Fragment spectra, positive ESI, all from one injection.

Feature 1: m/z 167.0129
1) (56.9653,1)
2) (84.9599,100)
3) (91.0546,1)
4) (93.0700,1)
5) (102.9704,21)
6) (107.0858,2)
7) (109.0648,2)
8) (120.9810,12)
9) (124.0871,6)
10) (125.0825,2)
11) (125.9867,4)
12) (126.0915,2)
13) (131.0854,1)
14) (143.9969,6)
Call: Likely inorganic or metal-containing ion. Retention 315 s.

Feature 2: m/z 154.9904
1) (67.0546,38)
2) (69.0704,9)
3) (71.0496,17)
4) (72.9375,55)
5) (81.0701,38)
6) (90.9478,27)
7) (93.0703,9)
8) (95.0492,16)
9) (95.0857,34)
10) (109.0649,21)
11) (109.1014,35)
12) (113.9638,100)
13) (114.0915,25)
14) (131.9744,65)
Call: Probably not a sample metabolite as such: iron adduct ion, FeC4H7N2O+. Retention 316 s.

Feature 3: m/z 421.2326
1) (80.9482,5)
2) (111.0802,4) = C7H11O+
3) (146.9819,32) = C2H5NaO4P+
4) (147.0803,5) = C10H11O+
5) (184.0731,5) = C9H12O4+•
6) (202.9556,5)
7) (221.0554,7) = C6H15NaO5P+
8) (236.2194,5)
9) (247.0132,5)
10) (321.1441,31) = C12H27NaO6P+
11) (421.2332,100) = C18H39NaO7P+ (precursor)
Call: Tentatively Tri(butoxyethyl)phosphate, CCCCOCCOP(=O)(OCCOCCCC)OCCOCCCC (C18H39O7P, [M+Na]+). Retention 318 s.
Ranked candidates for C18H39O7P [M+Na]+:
- 0.72 Tri(butoxyethyl)phosphate, CCCCOCCOP(=O)(OCCOCCCC)OCCOCCCC
- 0.28 something else

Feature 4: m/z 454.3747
1) (57.0704,18) = C4H9+
2) (59.0497,5) = C3H7O+
3) (71.0859,20) = C5H11+
4) (85.1013,15) = C6H13+
5) (87.0443,5) = C4H7O2+
6) (89.0599,100) = C4H9O2+
7) (99.1170,4)
8) (117.0912,4)
9) (133.0860,51) = C6H13O3+
10) (177.1121,12) = C8H17O4+
11) (239.1494,2)
12) (242.2863,3)
13) (283.1747,15) = C12H27O7+
14) (437.3497,12) = C23H49O7+ (NH3 lost)
Call: [M+NH4]+ of C23H48O7; a weak lead is CCCCCCCCCCCOCCOCCOCCOCCOCCOCCO or something close to it. Retention 320 s.
Ranked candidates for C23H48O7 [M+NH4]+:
- 0.67 CCCCCCCCCCCOCCOCCOCCOCCOCCOCCO
- 0.33 something else

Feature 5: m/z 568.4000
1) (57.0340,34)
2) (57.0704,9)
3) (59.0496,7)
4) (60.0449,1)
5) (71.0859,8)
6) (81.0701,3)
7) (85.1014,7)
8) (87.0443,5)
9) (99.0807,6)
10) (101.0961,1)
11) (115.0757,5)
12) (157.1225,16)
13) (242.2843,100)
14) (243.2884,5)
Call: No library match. Ranked ion formulas (unconfirmed): C35H54NO5+ 0.71. Under C35H54NO5+: peaks explained: 242.2843 C16H36N+, 157.1225 C9H17O2+, 115.0757 C6H11O2+, 99.0807 C6H11O+, 87.0443 C4H7O2+, 85.1014 C6H13+, 71.0859 C5H11+, 59.0496 C3H7O+, 57.0704 C4H9+, 57.0340 C3H5O+. Retention 320 s.

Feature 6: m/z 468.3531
1) (57.0704,48) = C4H9+
2) (71.0859,55) = C5H11+
3) (73.0288,91) = C3H5O2+
4) (83.0858,14) = C6H11+
5) (85.1014,50) = C6H13+
6) (87.0439,8) = C4H7O2+
7) (89.0598,100) = C4H9O2+
8) (133.0860,62) = C6H13O3+
9) (177.1119,15) = C8H17O4+
10) (242.2850,14) = C16H36N+
11) (283.1743,23) = C12H27O7+
12) (311.2924,20)
13) (368.3518,23)
14) (423.3342,24) = C22H47O7+ (CH3NO lost)
Call: Ion C23H50NO8+, likely [M+NH4]+ of C23H46O8; structure open. Retention 321 s.
Ranked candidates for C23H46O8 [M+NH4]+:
- 0.19 CCCCCCCCCCOCCOCCOCCOCCOCCOCCOC=O (in silico)
- 0.81 something else

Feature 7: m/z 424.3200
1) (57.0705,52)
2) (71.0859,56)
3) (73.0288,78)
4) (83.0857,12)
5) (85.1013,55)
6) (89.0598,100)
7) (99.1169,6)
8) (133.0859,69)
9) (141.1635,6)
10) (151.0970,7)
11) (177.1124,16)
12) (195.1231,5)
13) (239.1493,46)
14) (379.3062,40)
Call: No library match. No formula scored well. Small ions: 141.1635 C10H21+, 99.1169 C7H15+, 89.0598 C4H9O2+, 85.1013 C6H13+, 83.0857 C6H11+, 73.0288 C3H5O2+, 71.0859 C5H11+, 57.0705 C4H9+. Possible markers: 89.0598 (polyethylene glycol unit). Retention 321 s.

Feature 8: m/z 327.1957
1) (91.0543,50) = C7H7+
2) (95.0161,29)
3) (98.9842,10)
4) (105.0336,23) = C7H5O+
5) (105.0702,14) = C8H9+
6) (117.0701,25) = C9H9+
7) (121.0649,7) = C8H9O+
8) (129.0700,100) = C10H9+
9) (131.0856,60) = C10H11+
10) (133.0650,33) = C9H9O+
11) (161.0961,24) = C11H13O+
12) (245.1321,8) = C19H17+ (C2H10O3 lost)
13) (263.1431,9) = C19H19O+ (C2H8O2 lost)
14) (310.3087,12)
Call: Tentative composition C21H27O3+. A better scan would help confirm this. Retention 322 s.
Ranked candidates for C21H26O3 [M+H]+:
- 0.23 Moxestrol, C#CC1(O)CCC2C3CCc4cc(O)ccc4C3C(OC)CC21C
- 0.77 something else

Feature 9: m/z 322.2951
1) (57.0704,32) = C4H9+
2) (59.0497,5) = C3H7O+
3) (69.0703,2)
4) (71.0859,26) = C5H11+
5) (85.1014,21) = C6H13+
6) (89.0599,100)
7) (95.0857,2)
8) (99.1169,2)
9) (107.0703,11) = C4H11O3+
10) (133.0861,19)
11) (151.0967,91) = C6H15O4+
12) (152.1002,2)
13) (165.1126,4) = C7H17O4+
14) (305.2697,10) = C17H37O4+ (NH3 lost)
Call: [M+NH4]+ of C17H36O4; probably 2-[2-(2-undecoxyethoxy)ethoxy]ethanol, CCCCCCCCCCCOCCOCCOCCO or a near isomer. Retention 322 s.
Ranked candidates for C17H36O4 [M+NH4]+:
- 0.72 2-[2-(2-undecoxyethoxy)ethoxy]ethanol, CCCCCCCCCCCOCCOCCOCCO
- 0.28 something else

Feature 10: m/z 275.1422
1) (91.0543,100) = C7H7+
2) (105.0336,23) = C7H5O+
3) (105.0700,11) = C8H9+
4) (117.0700,38) = C9H9+
5) (129.0699,40) = C10H9+
6) (131.0857,15) = C10H11+
7) (141.0700,26) = C11H9+
8) (143.0855,23) = C11H11+
9) (155.0859,15) = C12H11+
10) (169.1014,18) = C13H13+
11) (179.0855,24) = C14H11+ (C6H8O lost)
12) (229.1010,12) = C18H13+ (C2H6O lost)
13) (257.1325,28) = C20H17+ (H2O lost)
14) (275.1430,28) = C20H19O+ (precursor)
Call: Ion C20H19O+, likely [M+H]+ of C20H18O; structure open. Retention 324 s.

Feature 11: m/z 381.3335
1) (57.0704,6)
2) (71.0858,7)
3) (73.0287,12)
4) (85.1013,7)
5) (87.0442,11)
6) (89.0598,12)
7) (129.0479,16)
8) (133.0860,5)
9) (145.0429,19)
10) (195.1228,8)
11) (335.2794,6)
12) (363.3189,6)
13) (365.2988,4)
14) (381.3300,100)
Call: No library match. No formula scored well. Small ions: 89.0598 C4H9O2+, 87.0442 C4H7O2+, 85.1013 C6H13+, 73.0287 C3H5O2+, 71.0858 C5H11+, 57.0704 C4H9+. Possible markers: 89.0598 (polyethylene glycol unit). Retention 324 s.

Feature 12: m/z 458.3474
1) (57.0704,24) = C4H9+
2) (71.0859,62) = C5H11+
3) (85.1014,31) = C6H13+
4) (89.0598,100)
5) (121.0648,83) = C8H9O+
6) (133.0859,72)
7) (147.0807,12) = C10H11O+
8) (165.0912,57) = C10H13O2+
9) (177.1119,11)
10) (209.1176,23) = C12H17O3+
11) (247.2066,13) = C17H27O+
12) (291.2311,17)
13) (315.1798,85) = C16H27O6+
14) (441.3181,21)
Call: [M+NH4]+ of C25H44O6; a weak lead is CCCCCCCCCc1ccc(OCCOCCOCCOCCOCCO)cc1 or something close to it. Retention 325 s.
Ranked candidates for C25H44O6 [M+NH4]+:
- 0.28 CCCCCCC(C)(C)c1ccc(OCCOCCOCCOCCOCCO)cc1
- 0.14 CCCCCCCCCc1ccc(OCCOCCOCCOCCOCCO)cc1
- 0.58 something else

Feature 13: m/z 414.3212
1) (57.0704,20) = C4H9+
2) (71.0859,46) = C5H11+
3) (85.1014,27) = C6H13+
4) (89.0598,59)
5) (93.0699,6) = C7H9+
6) (119.0856,16) = C9H11+
7) (121.0648,65) = C8H9O+
8) (133.0859,28)
9) (147.0803,7) = C10H11O+
10) (165.0911,45) = C10H13O2+
11) (177.1120,7)
12) (209.1172,12) = C12H17O3+
13) (271.1539,100) = C14H23O5+
14) (397.2959,9) = C23H41O5+ (NH3 lost)
Call: [M+NH4]+ of C23H40O5; a weak lead is nonoxynol 4, CCCCCCCCCc1ccc(OCCOCCOCCOCCO)cc1 or something close to it. Retention 325 s.
Ranked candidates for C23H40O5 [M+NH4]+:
- 0.30 CCCCCCC(C)(C)c1ccc(OCCOCCOCCOCCO)cc1
- 0.19 nonoxynol 4, CCCCCCCCCc1ccc(OCCOCCOCCOCCO)cc1
- 0.51 something else

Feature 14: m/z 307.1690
1) (91.0543,100) = C7H7+
2) (105.0336,46) = C7H5O+
3) (105.0700,18) = C8H9+
4) (117.0699,52) = C9H9+
5) (129.0700,77) = C10H9+
6) (131.0857,21) = C10H11+
7) (141.0699,28) = C11H9+
8) (143.0857,36) = C11H11+
9) (167.0857,24) = C13H11+
10) (169.1014,14) = C13H13+
11) (205.1015,21) = C16H13+
12) (217.1016,14) = C17H13+ (C4H10O2 lost)
13) (245.1325,21) = C19H17+ (C2H6O2 lost)
14) (257.1324,24) = C20H17+ (CH6O2 lost)
Call: Ion C21H23O2+, likely [M+H]+ of C21H22O2; structure open. Retention 325 s.

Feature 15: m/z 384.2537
1) (59.0496,45) = C3H7O+
2) (71.0859,8) = C5H11+
3) (81.0701,8) = C6H9+
4) (83.0856,11) = C6H11+
5) (87.0442,31) = C4H7O2+
6) (91.0542,34) = C7H7+
7) (95.0854,25) = C7H11+
8) (109.1014,10) = C8H13+
9) (129.0701,100) = C10H9+
10) (131.0856,34) = C10H11+
11) (161.0967,49) = C11H13O+
12) (257.1321,7)
13) (338.3412,13)
14) (343.2055,42)
Call: Ion C24H34NO3+, likely [M+NH4]+ of C24H30O3; structure open. Retention 326 s.

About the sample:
Acquired on: Q Exactive
Study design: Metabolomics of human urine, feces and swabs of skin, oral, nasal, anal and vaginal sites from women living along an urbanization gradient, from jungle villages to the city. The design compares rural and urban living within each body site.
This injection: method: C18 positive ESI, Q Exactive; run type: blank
Title: Amerindians UrbanizationGradient
